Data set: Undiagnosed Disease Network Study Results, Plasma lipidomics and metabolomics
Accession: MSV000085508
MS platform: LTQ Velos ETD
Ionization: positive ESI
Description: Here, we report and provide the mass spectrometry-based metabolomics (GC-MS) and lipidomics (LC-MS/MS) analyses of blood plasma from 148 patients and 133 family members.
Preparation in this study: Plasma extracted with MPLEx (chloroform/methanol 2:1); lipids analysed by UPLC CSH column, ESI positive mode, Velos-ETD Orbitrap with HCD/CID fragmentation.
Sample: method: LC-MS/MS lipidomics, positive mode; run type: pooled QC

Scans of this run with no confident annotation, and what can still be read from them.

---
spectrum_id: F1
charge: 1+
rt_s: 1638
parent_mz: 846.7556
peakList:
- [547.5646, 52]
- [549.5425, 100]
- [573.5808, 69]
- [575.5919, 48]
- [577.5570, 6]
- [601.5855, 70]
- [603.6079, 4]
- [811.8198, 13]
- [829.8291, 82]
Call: Composition C53H100NO6+; not identified further. A better scan would help confirm this.

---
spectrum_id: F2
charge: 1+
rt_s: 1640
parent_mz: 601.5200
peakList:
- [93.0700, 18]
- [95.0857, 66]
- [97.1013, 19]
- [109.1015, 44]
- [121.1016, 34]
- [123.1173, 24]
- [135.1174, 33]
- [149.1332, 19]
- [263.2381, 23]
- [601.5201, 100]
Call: Best ion formula, uncertain: C39H69O4+.
Annotated peaks: m/z 93.0700 C7H9+ | m/z 95.0857 C7H11+ | m/z 97.1013 C7H13+ | m/z 109.1015 C8H13+ | m/z 121.1016 C9H13+ | m/z 123.1173 C9H15+ | m/z 135.1174 C10H15+ | m/z 149.1332 C11H17+ | m/z 263.2381 C18H31O+ | m/z 601.5201 C39H69O4+ (precursor)

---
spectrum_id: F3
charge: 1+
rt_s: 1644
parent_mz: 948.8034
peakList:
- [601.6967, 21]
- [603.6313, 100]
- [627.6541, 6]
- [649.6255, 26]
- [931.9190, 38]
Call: Best ion formula, uncertain: C61H106NO6+. A better scan would help confirm this.

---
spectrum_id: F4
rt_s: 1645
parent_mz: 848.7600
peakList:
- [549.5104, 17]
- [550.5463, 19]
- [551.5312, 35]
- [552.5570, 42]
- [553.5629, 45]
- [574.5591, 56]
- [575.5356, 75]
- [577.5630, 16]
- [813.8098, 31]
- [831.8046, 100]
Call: Best ion formula, uncertain: C53H100NO6+. What was isolated is the M+2 isotope of that ion.

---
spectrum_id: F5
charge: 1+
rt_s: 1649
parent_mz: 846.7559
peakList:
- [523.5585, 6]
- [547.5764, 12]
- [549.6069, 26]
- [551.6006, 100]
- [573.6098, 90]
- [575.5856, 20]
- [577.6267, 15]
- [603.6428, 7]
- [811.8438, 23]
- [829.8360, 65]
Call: Best ion formula, uncertain: C53H100NO6+.

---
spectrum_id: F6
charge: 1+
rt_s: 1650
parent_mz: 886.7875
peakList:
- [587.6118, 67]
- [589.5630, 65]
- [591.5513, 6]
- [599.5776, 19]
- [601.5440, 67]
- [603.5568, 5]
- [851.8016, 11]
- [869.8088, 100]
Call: Best ion formula, uncertain: C56H104NO6+.

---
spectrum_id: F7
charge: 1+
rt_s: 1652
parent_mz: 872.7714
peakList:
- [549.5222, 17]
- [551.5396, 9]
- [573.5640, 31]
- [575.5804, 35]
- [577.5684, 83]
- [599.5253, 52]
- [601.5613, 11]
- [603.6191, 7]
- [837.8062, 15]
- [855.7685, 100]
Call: Best ion formula, uncertain: C55H102NO6+.
Annotated peaks: m/z 551.5396 C36H71O3+ | m/z 573.5640 C39H73O2+ | m/z 575.5804 C39H75O2+ | m/z 599.5253 C36H71O6+ | m/z 855.7685 C55H101NO5+•

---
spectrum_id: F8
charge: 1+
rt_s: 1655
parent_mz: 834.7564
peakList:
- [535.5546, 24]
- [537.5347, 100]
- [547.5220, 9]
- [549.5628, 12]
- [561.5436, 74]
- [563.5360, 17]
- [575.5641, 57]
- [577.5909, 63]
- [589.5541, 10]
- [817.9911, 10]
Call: Best ion formula, uncertain: C52H100NO6+.

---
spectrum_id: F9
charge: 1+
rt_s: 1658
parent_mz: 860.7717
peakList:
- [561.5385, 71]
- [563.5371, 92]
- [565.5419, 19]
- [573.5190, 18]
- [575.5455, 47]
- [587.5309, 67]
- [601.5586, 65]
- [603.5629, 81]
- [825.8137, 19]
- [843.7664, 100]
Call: Best ion formula, uncertain: C54H102NO6+.
Annotated peaks: m/z 587.5309 C38H69NO3+• | m/z 601.5586 C40H73O3+ | m/z 603.5629 C39H73NO3+• | m/z 843.7664 C54H101NO5+•

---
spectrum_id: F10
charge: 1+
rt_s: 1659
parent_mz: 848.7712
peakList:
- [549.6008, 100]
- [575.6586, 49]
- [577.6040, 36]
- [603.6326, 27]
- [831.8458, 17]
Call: Best ion formula, uncertain: C53H102NO6+. A better scan would help confirm this.
Annotated peaks: m/z 549.6008 C38H77O+

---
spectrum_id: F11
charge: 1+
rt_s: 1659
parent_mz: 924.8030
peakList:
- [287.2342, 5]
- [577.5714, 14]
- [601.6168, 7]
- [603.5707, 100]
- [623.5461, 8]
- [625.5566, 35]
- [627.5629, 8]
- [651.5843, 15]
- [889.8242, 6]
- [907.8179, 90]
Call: Best ion formula, uncertain: C59H106NO6+.
Annotated peaks: m/z 577.5714 C42H73+ | m/z 603.5707 C40H75O3+ | m/z 625.5566 C42H73O3+

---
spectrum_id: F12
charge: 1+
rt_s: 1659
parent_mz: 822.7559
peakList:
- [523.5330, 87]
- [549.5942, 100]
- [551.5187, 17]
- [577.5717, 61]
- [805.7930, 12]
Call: Best ion formula, uncertain: C51H100NO6+.

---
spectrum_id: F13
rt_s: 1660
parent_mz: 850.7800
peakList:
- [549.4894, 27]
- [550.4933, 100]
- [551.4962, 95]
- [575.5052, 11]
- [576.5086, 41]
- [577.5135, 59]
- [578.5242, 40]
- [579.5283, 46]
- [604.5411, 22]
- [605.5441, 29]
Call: Composition C53H102NO6+; not identified further. What was isolated is the M+2 isotope of that ion.

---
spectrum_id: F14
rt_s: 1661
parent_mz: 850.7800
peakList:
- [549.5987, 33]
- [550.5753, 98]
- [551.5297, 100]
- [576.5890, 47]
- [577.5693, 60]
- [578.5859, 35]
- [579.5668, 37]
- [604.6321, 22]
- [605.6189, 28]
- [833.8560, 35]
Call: Best ion formula, uncertain: C53H102NO6+. What was isolated is the M+2 isotope of that ion.

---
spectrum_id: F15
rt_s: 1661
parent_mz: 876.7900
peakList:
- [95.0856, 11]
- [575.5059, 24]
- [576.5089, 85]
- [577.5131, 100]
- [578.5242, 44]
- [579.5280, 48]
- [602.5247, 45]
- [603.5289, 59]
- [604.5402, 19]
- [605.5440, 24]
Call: Best ion formula, uncertain: C55H104NO6+. What was isolated is the M+2 isotope of that ion.
